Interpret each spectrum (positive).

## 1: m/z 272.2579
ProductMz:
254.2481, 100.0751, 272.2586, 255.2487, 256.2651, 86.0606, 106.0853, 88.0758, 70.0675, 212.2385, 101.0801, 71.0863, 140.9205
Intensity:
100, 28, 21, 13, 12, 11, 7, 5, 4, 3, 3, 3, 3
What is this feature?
Likely formula C16H33NO2 ([M+H]+, ion C16H34NO2+). It comes off at 356 s.
Possible structures for C16H33NO2 [M+H]+ (probability): CCCCCCCCCCCCN1CCOC(O)C1 (in silico) (11%); not listed (89%)
Annotated peaks: 86.0606 = C4H8NO+ loss of C12H26O; 88.0758 = C4H10NO+ loss of C12H24O; 100.0751 = C5H10NO+ loss of C11H24O; 106.0853 = C4H12NO2+ loss of C12H22; 254.2481 = C16H32NO+ loss of H2O; 272.2586 = C16H34NO2+ precursor

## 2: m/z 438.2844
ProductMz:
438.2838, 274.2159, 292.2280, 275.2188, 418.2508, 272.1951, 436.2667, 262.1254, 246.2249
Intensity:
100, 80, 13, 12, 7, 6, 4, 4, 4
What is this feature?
Best ion formula, uncertain: C24H40NO6+. It comes off at 283 s.
Annotated peaks: 274.2159 = C18H28NO+ loss of C6H12O5; 292.2280 = C18H30NO2+ loss of C6H10O4; 438.2838 = C24H40NO6+ precursor

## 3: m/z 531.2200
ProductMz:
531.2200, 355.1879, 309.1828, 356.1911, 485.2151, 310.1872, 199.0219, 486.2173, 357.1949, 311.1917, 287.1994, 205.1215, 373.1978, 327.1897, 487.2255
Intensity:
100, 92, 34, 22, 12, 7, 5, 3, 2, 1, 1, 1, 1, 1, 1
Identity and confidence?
Likely formula C26H36O10 ([M+Na]+, ion C26H36NaO10+). It comes off at 361 s.
Annotated peaks: 199.0219 = C6H8NaO6+; 309.1828 = C19H26NaO2+; 355.1879 = C20H28NaO4+ loss of C6H8O6; 485.2151 = C25H34NaO8+ loss of CH2O2; 531.2200 = C26H36NaO10+ precursor

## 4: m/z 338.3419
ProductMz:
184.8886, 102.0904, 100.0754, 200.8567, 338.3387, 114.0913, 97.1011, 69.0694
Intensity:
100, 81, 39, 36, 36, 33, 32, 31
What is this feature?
The ion is C22H44NO+. A better scan would help confirm this. It comes off at 618 s.
Annotated peaks: 69.0694 = C5H9+; 97.1011 = C7H13+; 100.0754 = C5H10NO+; 102.0904 = C5H12NO+; 114.0913 = C6H12NO+; 338.3387 = C22H44NO+ precursor

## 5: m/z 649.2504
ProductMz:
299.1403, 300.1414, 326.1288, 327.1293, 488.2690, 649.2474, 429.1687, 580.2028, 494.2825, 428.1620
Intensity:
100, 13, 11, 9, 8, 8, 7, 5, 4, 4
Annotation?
Ranked ion formulas (unconfirmed): C36H38N2NaO8+ (100% of fragment height). It comes off at 358 s.

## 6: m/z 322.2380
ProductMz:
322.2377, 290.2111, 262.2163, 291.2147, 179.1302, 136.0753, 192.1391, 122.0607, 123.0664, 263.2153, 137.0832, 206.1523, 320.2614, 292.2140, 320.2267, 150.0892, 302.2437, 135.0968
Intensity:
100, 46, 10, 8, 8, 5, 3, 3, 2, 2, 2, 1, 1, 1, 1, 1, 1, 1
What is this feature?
Likely formula C19H31NO3 ([M+H]+, ion C19H32NO3+). A better scan would help confirm this. It comes off at 322 s.
Annotated peaks: 122.0607 = C7H8NO+; 136.0753 = C8H10NO+ loss of C11H22O2; 179.1302 = C11H17NO+•; 262.2163 = C17H28NO+ loss of C2H4O2; 290.2111 = C18H28NO2+ loss of CH4O; 322.2377 = C19H32NO3+ precursor

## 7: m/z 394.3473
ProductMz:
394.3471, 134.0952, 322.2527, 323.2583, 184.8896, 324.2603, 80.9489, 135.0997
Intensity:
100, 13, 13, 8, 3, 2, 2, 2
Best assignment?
The ion is C28H44N+. A better scan would help confirm this. It comes off at 629 s.

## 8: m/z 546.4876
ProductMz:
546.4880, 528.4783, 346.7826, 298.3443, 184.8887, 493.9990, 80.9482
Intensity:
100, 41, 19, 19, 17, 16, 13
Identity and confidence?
Best ion formula, uncertain: C35H64NO3+. A better scan would help confirm this. It comes off at 581 s.

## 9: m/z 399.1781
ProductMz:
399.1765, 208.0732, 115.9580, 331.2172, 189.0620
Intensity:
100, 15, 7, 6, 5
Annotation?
Best ion formula, uncertain: C21H28NaO6+. A better scan would help confirm this. It comes off at 291 s.

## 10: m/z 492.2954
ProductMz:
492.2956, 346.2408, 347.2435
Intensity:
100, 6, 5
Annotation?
Best ion formula, uncertain: C27H42NO7+. A better scan would help confirm this. It comes off at 285 s.

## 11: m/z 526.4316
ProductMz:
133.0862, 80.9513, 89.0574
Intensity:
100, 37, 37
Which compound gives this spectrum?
Best ion formula, uncertain: C27H60NO8+. It comes off at 491 s.
Possible structures for C27H56O8 [M+NH4]+ (probability): CCCCCCCCCCCCCOCCOCCOCCOCCOCCOCCOCCO (11%); not listed (89%)

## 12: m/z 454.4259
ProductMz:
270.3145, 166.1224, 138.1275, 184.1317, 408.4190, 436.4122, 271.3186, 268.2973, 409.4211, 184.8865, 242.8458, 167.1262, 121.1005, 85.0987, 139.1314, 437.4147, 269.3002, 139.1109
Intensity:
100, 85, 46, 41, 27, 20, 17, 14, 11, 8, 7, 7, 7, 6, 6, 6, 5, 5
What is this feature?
[M+H]+ of C28H55NO3; a weak lead is 10-(octadecylamino)-10-oxodecanoic acid, CCCCCCCCCCCCCCCCCCNC(=O)CCCCCCCCC(=O)O or something close to it. It comes off at 584 s.
Possible structures for C28H55NO3 [M+H]+ (probability): 10-(octadecylamino)-10-oxodecanoic acid, CCCCCCCCCCCCCCCCCCNC(=O)CCCCCCCCC(=O)O (69%); not listed (31%)
Annotated peaks: 121.1005 = C9H13+; 138.1275 = C9H16N+; 139.1109 = C9H15O+; 166.1224 = C10H16NO+; 270.3145 = C18H40N+ loss of C10H16O3; 408.4190 = C27H54NO+ loss of CH2O2; 436.4122 = C28H54NO2+ loss of H2O

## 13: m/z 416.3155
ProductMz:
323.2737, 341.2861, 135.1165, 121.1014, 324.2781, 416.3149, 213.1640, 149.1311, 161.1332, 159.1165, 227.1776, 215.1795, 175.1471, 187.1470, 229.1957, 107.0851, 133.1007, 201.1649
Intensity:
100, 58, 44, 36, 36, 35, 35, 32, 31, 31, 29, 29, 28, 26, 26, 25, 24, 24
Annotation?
[M+H-H2O]+ of C26H43NO4; probably Glycolithocholic acid, CC(CCC(=O)NCC(=O)O)C1CCC2C3CCC4CC(O)CCC4(C)C3CCC12C or a near isomer. Class: Steroids and steroid derivatives. It comes off at 342 s.
Possible structures (probability): Glycolithocholic acid, CC(CCC(=O)NCC(=O)O)C1CCC2C3CCC4CC(O)CCC4(C)C3CCC12C as [M+H-H2O]+ (31%); CC(CCC(=O)NCC(=O)O)C1CCC2C3CCC4CC=CCC4(C)C3CCC12C as [M+H]+ (in silico) (3%); not listed (66%)
Annotated peaks: 107.0851 = C8H11+; 121.1014 = C9H13+; 133.1007 = C10H13+; 135.1165 = C10H15+; 159.1165 = C12H15+; 175.1471 = C13H19+; 187.1470 = C14H19+; 213.1640 = C16H21+; 215.1795 = C16H23+; 229.1957 = C17H25+ loss of C9H17NO3; 323.2737 = C24H35+ loss of C2H7NO3; 416.3149 = C26H42NO3+ precursor

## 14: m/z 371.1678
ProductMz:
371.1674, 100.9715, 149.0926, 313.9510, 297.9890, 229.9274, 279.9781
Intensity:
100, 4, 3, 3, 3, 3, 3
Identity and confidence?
Best ion formula, uncertain: C16H28NaO8+. A better scan would help confirm this. It comes off at 277 s.

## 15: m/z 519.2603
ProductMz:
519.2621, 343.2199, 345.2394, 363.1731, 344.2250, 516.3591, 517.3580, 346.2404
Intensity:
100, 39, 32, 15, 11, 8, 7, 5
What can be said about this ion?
Best ion formula, uncertain: C32H36N2NaO3+. Another ion of the same compound would help confirm this. It comes off at 515 s.

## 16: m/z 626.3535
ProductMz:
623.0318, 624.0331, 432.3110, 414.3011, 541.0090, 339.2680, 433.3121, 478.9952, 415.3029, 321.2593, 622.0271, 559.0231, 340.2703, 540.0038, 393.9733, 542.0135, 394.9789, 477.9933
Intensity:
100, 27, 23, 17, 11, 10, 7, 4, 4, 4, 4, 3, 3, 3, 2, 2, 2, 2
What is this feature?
Likely formula C32H51NO11 ([M+H]+, ion C32H52NO11+). Much of the strong signal is not assigned to this ion. It comes off at 323 s.

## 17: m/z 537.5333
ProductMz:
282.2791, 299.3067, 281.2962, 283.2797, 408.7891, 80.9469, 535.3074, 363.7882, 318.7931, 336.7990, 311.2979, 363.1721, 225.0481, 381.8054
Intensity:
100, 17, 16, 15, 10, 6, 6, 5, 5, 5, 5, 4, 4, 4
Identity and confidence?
[M+H]+ of C34H68N2O2; a weak lead is N-[2-(hexadecanoylamino)ethyl]hexadecanamide, CCCCCCCCCCCCCCCC(=O)NCCNC(=O)CCCCCCCCCCCCCCC or something close to it. Class: Fatty Acyls. It comes off at 646 s.
Possible structures for C34H68N2O2 [M+H]+ (probability): N-[2-(hexadecanoylamino)ethyl]hexadecanamide, CCCCCCCCCCCCCCCC(=O)NCCNC(=O)CCCCCCCCCCCCCCC (64%); not listed (36%)
Annotated peaks: 282.2791 = C18H36NO+

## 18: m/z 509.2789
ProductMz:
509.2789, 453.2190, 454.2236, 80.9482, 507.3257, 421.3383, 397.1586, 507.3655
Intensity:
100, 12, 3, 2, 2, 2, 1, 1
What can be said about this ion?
Best ion formula, uncertain: C29H43NaO4P+. Another ion of the same compound would help confirm this. It comes off at 498 s.

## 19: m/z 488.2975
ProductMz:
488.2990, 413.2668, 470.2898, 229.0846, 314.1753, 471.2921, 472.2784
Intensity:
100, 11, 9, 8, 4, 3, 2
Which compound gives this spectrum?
Likely formula C26H43NO6 ([M+Na]+, ion C26H43NNaO6+). Class: Steroids and steroid derivatives. It comes off at 322 s.
Possible structures for C26H43NO6 [M+Na]+ (probability): CC(CCC(=O)NCC(=O)O)C1CCC2C3(O)CCC4CC(O)CCC4(C)C3CC(O)C12C (12%); CC(CCC(=O)NCC(=O)O)C1CCC2C3CC(O)C4CC(O)CCC4(C)C3CC(O)C12C (11%); not listed (77%)
Annotated peaks: 229.0846 = C14H13O3+; 472.2784 = C26H41NaO6+•; 488.2990 = C26H43NNaO6+ precursor

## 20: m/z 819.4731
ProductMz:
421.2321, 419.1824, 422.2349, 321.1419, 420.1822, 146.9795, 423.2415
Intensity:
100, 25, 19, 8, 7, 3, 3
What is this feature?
Best ion formula, uncertain: C36H78NaO14P2+. It comes off at 443 s.
Annotated peaks: 321.1419 = C12H27NaO6P+; 421.2321 = C18H39NaO7P+

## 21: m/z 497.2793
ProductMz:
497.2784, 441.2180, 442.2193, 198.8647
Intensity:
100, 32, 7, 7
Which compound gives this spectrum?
The ion is C28H43NaO4P+. Another ion of the same compound would help confirm this. It comes off at 512 s.

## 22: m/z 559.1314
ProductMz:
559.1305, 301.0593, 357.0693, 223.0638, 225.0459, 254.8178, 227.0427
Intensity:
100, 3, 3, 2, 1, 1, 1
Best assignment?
Likely siloxane background ion. A better scan would help confirm this. It comes off at 541 s.

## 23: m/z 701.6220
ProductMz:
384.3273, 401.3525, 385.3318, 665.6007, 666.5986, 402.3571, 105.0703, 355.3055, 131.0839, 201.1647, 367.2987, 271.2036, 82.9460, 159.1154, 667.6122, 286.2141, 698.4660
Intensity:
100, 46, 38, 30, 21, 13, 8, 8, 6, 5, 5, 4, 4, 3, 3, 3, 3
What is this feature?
Best ion formula, uncertain: C44H81N2O4+. It comes off at 577 s.
Possible structures for C44H80N2O4 [M+H]+ (probability): CCCCCCC(O)CCCCCCCCCCC(=O)NCc1cccc(CNC(=O)CCCCCCCCCCC(O)CCCCCC)c1 (28%); CCCCCCC(O)CCCCCCCCCCC(=O)NCc1ccc(CNC(=O)CCCCCCCCCCC(O)CCCCCC)cc1 (17%); CCCCCCCC(O)CCCCCCCCCC(=O)NCc1cccc(CNC(=O)CCCCCCCCCC(O)CCCCCCC)c1 (3%); not listed (52%)
Annotated peaks: 105.0703 = C8H9+; 367.2987 = C26H39O+; 384.3273 = C26H42NO+; 401.3525 = C26H45N2O+

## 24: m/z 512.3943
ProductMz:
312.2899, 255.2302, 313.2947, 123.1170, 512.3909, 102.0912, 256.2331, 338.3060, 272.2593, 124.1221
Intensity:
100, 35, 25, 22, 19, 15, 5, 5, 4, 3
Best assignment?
Likely formula C29H53NO6 ([M+H]+, ion C29H54NO6+). It comes off at 440 s.
Possible structures for C29H53NO6 [M+H]+ (probability): CCCCCCCCCCCCCC(=O)OCCN1C(C)(C)CC(OC(=O)CCC(=O)O)CC1(C)C (in silico) (17%); not listed (83%)
Annotated peaks: 102.0912 = C5H12NO+; 123.1170 = C9H15+; 255.2302 = C16H31O2+; 272.2593 = C16H34NO2+; 312.2899 = C19H38NO2+; 338.3060 = C21H40NO2+ loss of C8H14O4; 512.3909 = C29H54NO6+ precursor

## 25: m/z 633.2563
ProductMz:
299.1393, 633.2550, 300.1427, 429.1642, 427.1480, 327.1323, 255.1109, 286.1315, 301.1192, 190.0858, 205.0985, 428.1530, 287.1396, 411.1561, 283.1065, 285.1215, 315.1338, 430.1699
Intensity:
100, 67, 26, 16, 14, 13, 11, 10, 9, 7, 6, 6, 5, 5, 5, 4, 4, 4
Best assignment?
Best ion formula, uncertain: C33H37N4O9+. It comes off at 350 s.
Annotated peaks: 190.0858 = C11H12NO2+; 255.1109 = C12H17NO5+•; 283.1065 = C16H15N2O3+; 285.1215 = C16H17N2O3+; 286.1315 = C16H18N2O3+•; 287.1396 = C16H19N2O3+; 299.1393 = C17H19N2O3+; 301.1192 = C16H17N2O4+; 315.1338 = C17H19N2O4+; 327.1323 = C18H19N2O4+; 411.1561 = C22H23N2O6+; 427.1480 = C22H23N2O7+; 429.1642 = C22H25N2O7+; 633.2550 = C33H37N4O9+ precursor

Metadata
Source: Homo sapiens
Acquired on: maXis
Preparation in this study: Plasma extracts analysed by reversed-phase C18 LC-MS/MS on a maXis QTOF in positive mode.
Sample metadata: method: C18 reversed phase, positive mode, maXis QTOF; material: blood plasma
Project: ONR - Human-Plasma - QTOF
Accession: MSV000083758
